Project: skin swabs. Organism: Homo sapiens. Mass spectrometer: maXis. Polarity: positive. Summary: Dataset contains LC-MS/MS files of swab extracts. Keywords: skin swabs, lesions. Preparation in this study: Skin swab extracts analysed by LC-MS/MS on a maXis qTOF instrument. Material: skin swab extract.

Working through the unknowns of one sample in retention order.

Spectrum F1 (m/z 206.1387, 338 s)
206.140 100 precursor
188.127 10 C9H18NO3+
170.117 3 C9H16NO2+
151.074 4
102.053 8 C4H8NO2+
76.077 8 C3H10NO+
Result: Tentatively Dexpanthenol, CC(C)(CO)C(O)C(=O)NCCCO (C9H19NO4, [M+H]+). Estimated probability 0.53.
Structure candidates for C9H19NO4 [M+H]+, most likely first: Dexpanthenol, CC(C)(CO)C(O)C(=O)NCCCO (53%); other (47%)

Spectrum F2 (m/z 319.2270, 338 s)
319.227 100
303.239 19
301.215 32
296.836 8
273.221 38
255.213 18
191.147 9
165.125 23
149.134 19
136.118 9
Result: The ion is C20H31O3+.

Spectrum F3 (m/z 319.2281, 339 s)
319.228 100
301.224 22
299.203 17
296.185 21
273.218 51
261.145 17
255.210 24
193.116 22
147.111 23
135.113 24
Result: Tentative composition C20H31O3+. Some main peaks are unassigned, so the spectrum may be mixed.

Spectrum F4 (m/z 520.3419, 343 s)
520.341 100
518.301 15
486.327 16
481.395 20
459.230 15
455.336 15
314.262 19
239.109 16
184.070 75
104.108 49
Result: The ion is C26H51NO7P+. This scan alone may not settle the call.

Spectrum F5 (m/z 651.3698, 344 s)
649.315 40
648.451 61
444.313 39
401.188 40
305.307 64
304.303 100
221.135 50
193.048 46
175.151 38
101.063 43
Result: The ion is C40H52NaO6+. This scan alone may not settle the call.

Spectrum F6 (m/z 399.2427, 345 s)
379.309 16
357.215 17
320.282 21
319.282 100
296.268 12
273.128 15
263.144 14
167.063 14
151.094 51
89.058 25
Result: The ion is C18H39O7S+. This scan alone may not settle the call. Some main peaks are unassigned, so the spectrum may be mixed.

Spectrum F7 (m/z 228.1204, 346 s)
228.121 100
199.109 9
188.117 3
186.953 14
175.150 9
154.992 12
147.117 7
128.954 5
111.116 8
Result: Tentative composition C9H19NNaO4+. Another ion of the same compound would help confirm this.

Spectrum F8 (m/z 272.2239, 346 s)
272.220 75 precursor
237.229 11
235.207 11
217.115 9
205.077 15
90.053 100 C3H8NO2+
Result: Tentative composition C15H30NO3+. Estimated probability 0.64.
Structure candidates for C15H29NO3 [M+H]+, most likely first: N-Dodecanoyl-N-methylglycine, CCCCCCCCCCCC(=O)N(C)CC(=O)O (30%); other (70%)

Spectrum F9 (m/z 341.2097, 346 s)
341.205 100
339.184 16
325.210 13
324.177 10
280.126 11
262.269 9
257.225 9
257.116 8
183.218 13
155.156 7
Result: The ion is C20H30NaO3+. Another ion of the same compound would help confirm this.

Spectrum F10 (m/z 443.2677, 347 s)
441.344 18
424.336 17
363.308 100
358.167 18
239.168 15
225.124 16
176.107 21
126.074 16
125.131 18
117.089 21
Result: The ion is C20H43O8S+. This scan alone may not settle the call. Some main peaks are unassigned, so the spectrum may be mixed.

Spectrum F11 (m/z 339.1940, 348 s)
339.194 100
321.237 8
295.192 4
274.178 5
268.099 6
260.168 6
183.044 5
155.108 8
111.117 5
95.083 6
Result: Tentative composition C20H28NaO3+. Another ion of the same compound would help confirm this.

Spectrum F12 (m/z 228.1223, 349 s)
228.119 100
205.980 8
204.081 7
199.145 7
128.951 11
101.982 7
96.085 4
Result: Tentative composition C9H19NNaO4+. Another ion of the same compound would help confirm this.

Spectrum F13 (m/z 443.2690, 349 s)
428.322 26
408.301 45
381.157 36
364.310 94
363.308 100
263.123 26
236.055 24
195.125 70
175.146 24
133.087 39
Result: Tentative composition C20H43O8S+. This scan alone may not settle the call. Some main peaks are unassigned, so the spectrum may be mixed.

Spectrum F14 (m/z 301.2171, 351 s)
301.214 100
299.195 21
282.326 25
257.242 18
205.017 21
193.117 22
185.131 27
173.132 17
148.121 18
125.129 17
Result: Tentative composition C20H29O2+.

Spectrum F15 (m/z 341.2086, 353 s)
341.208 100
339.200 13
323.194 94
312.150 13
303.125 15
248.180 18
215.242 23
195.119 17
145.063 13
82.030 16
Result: The ion is C20H30NaO3+. Another ion of the same compound would help confirm this.

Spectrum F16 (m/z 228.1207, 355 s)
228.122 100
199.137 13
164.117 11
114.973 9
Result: Tentative composition C9H19NNaO4+. Another ion of the same compound would help confirm this.

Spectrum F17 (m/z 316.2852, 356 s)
316.283 100 precursor
299.195 2
298.273 5 C18H36NO2+
273.223 2
271.206 2
256.234 3
255.228 14
107.090 2
106.086 44 C4H12NO2+
88.076 7 C4H10NO+
Result: [M+H]+ of C18H37NO3; probably N,N-bis(2-hydroxyethyl)tetradecanamide, CCCCCCCCCCCCCC(=O)N(CCO)CCO or a near isomer. Estimated probability 0.70.
Structure candidates for C18H37NO3 [M+H]+, most likely first: N,N-bis(2-hydroxyethyl)tetradecanamide, CCCCCCCCCCCCCC(=O)N(CCO)CCO (70%); other (30%)

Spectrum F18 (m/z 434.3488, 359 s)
434.346 53 precursor
406.354 3
241.234 16
240.231 100 C15H30NO+
212.237 5 C14H30N+
Result: Tentative composition C23H48NO6+. Estimated probability 0.55.
Structure candidates for C23H47NO6 [M+H]+, most likely first: CCCCCCCCCCCCN(C=O)CCOCCOCCOCCOCCO (in silico) (20%); other (80%)

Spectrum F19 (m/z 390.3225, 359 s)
390.320 66 precursor
362.328 5 C20H44NO4+
241.234 20
240.231 100 C15H30NO+
212.236 6 C14H30N+
Result: Likely formula C21H43NO5 ([M+H]+, ion C21H44NO5+). Estimated probability 0.82.
Structure candidates for C21H43NO5 [M+H]+, most likely first: CCCCCCCCCCCCN(C=O)CCOCCOCCOCCO (in silico) (23%); other (77%)

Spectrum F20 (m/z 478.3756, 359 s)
478.372 82 precursor
450.372 3
434.346 6 C23H48NO6+
241.235 19
240.231 100 C15H30NO+
212.235 6 C14H30N+
Result: Tentative composition C25H52NO7+. Estimated probability 0.54.
Structure candidates for C25H51NO7 [M+H]+, most likely first: CCCCCCCCCCCCN(C=O)CCOCCOCCOCCOCCOCCO (in silico) (20%); other (80%)

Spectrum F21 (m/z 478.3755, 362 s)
478.372 71 precursor
450.377 4
434.346 11 C23H48NO6+
399.305 6 C23H43O5+
241.235 17
240.231 100 C15H30NO+
212.236 5 C14H30N+
Result: Tentative composition C25H52NO7+. Estimated probability 0.54.
Structure candidates for C25H51NO7 [M+H]+, most likely first: CCCCCCCCCCCCN(C=O)CCOCCOCCOCCOCCOCCO (in silico) (20%); other (80%)

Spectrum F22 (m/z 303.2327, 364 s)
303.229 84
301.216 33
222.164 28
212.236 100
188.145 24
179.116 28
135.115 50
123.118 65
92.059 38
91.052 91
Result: Tentative composition C20H31O2+. Some main peaks are unassigned, so the spectrum may be mixed.

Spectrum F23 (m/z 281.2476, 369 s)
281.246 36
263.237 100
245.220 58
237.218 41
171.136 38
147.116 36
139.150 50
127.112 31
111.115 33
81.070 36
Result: Mass differences fit H2O to 263.237. Low-mass fragments fit 111.115 C8H15+. No confident formula. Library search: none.

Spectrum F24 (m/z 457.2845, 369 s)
378.324 14
377.326 100 C21H45O5+
333.303 4
223.109 4
201.174 4
195.119 27
177.126 4 C12H17O+
164.119 5
91.065 4
89.076 4
Result: Tentatively CCCCCCCCCCCCCOCCOCCOCCOCCOS(=O)(=O)O or a related isomer (C21H44O8S, [M+H]+). Likely class: Organic sulfuric acids and derivatives. This scan alone may not settle the call. Estimated probability 0.58.
Structure candidates for C21H44O8S [M+H]+, most likely first: CCCCCCCCCCCCCOCCOCCOCCOCCOS(=O)(=O)O (58%); other (42%)

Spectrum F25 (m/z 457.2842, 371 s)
439.320 7
378.331 20
377.326 100 C21H45O5+
349.182 5
228.117 5
195.123 35 C8H19O5+
185.149 6
184.119 5
177.106 9
133.086 12 C6H13O3+
Result: Tentative composition C21H45O8S+. Another ion of the same compound would help confirm this. Estimated probability 0.66.

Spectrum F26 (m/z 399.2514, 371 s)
399.249 100 precursor
383.278 7
300.163 12
299.161 79 C12H28O6P+ (*OP(=O)(OCCOCCCC)OCCOCCCC)
271.149 8
243.101 4 C8H20O6P+
199.071 26 C6H16O5P+
101.122 3
101.097 10 C6H13O+ (*CCOCCCC)
Result: Likely Tri(butoxyethyl)phosphate, CCCCOCCOP(=O)(OCCOCCCC)OCCOCCCC (C18H39O7P, [M+H]+). Estimated probability 0.86.
Structure candidates for C18H39O7P [M+H]+, most likely first: Tri(butoxyethyl)phosphate, CCCCOCCOP(=O)(OCCOCCCC)OCCOCCCC (86%); tris[2-(2-methylpropoxy)ethyl] phosphate, CC(C)COCCOP(=O)(OCCOCC(C)C)OCCOCC(C)C (3%); other (11%)

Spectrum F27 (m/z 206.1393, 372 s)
206.137 100 precursor
188.128 10 C9H18NO3+
181.027 2
171.114 2
170.114 11
161.108 2
126.090 2 C7H12NO+
98.098 2 C6H12N+
76.075 8 C3H10NO+
Result: Tentatively Dexpanthenol, CC(C)(CO)C(O)C(=O)NCCCO (C9H19NO4, [M+H]+). Estimated probability 0.64.
Structure candidates for C9H19NO4 [M+H]+, most likely first: Dexpanthenol, CC(C)(CO)C(O)C(=O)NCCCO (64%); CC(O)CNC(=O)C(O)C(C)(C)CO (in silico) (6%); other (30%)

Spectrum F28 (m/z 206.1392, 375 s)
206.139 100 precursor
189.122 2
188.128 20 C9H18NO3+
170.124 1
170.098 3
133.070 1
87.083 2
Result: Tentatively Dexpanthenol, CC(C)(CO)C(O)C(=O)NCCCO (C9H19NO4, [M+H]+). Estimated probability 0.52.
Structure candidates for C9H19NO4 [M+H]+, most likely first: Dexpanthenol, CC(C)(CO)C(O)C(=O)NCCCO (52%); other (48%)

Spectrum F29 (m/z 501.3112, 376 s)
423.356 14
422.360 31
421.352 100 C23H49O6+
311.208 6 C14H31O7+
247.214 7
239.146 21
204.157 8
177.112 7 C8H17O4+
133.086 17 C6H13O3+
113.134 9 C8H17+
Result: Tentatively CCCCCCCCCCCCCOCCOCCOCCOCCOCCOS(=O)(=O)O or a related isomer (C23H48O9S, [M+H]+). Likely class: Organic sulfuric acids and derivatives. This scan alone may not settle the call. Estimated probability 0.58.
Structure candidates for C23H48O9S [M+H]+, most likely first: CCCCCCCCCCCCCOCCOCCOCCOCCOCCOS(=O)(=O)O (58%); other (42%)

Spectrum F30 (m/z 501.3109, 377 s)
499.347 5
498.361 5
423.360 4
422.352 19
421.355 100 C23H49O6+
271.258 6
239.146 18 C14H23OS+
177.110 8 C8H17O4+
133.086 12 C6H13O3+
89.061 7 C4H9O2+
Result: Tentatively CCCCCCCCCCCCCOCCOCCOCCOCCOCCOS(=O)(=O)O or a related isomer (C23H48O9S, [M+H]+). Estimated probability 0.60.
Structure candidates for C23H48O9S [M+H]+, most likely first: CCCCCCCCCCCCCOCCOCCOCCOCCOCCOS(=O)(=O)O (60%); other (40%)

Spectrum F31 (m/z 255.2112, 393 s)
255.210 16 precursor
210.109 3
185.131 16 C14H17+
175.142 4
174.169 4
174.135 12
173.132 100 C13H17+
151.070 3
121.100 3
97.100 6 C7H13+
Result: Tentative composition C19H27+. May be an in-source fragment. Estimated probability 0.75.

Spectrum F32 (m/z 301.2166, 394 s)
301.215 100 precursor
299.349 92
285.182 13 C19H25O2+
259.184 15
255.210 30 C19H27+
242.169 10
194.122 10
173.133 50 C13H17+
133.100 23 C10H13+
131.083 12 C10H11+
Result: The ion is C20H29O2+. This scan alone may not settle the call. Estimated probability 0.96.

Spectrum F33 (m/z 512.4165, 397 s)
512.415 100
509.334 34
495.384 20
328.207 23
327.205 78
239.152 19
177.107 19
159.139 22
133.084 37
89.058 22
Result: Tentative composition C26H58NO8+.

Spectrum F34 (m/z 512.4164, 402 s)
512.413 100 precursor
496.389 13 C25H54NO8+
495.447 7
495.390 77 C26H55O8+
327.201 12 C14H31O8+
257.246 8 C16H33O2+
177.112 17 C8H17O4+
133.086 14 C6H13O3+
89.061 11 C4H9O2+
87.044 7 C4H7O2+
Result: Tentatively Dodecylheptaglycol, CCCCCCCCCCCCOCCOCCOCCOCCOCCOCCOCCO or a related isomer (C26H54O8, [M+NH4]+). Likely class: Organooxygen compounds. Estimated probability 0.64.
Structure candidates for C26H54O8 [M+NH4]+, most likely first: Dodecylheptaglycol, CCCCCCCCCCCCOCCOCCOCCOCCOCCOCCOCCO (64%); other (36%)
